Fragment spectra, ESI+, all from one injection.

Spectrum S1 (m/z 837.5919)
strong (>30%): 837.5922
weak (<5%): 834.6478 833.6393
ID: Tentative composition C42H86NaO14+. Another ion of the same compound would help confirm this. It comes off at 456 s.

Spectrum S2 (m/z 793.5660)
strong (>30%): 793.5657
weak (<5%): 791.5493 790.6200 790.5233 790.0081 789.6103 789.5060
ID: Tentative composition C40H82NaO13+. Another ion of the same compound would help confirm this. It comes off at 456 s.

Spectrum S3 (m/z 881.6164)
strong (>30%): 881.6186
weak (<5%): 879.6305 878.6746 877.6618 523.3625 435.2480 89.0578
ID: Tentative composition C44H90NaO15+. Another ion of the same compound would help confirm this. It comes off at 456 s.
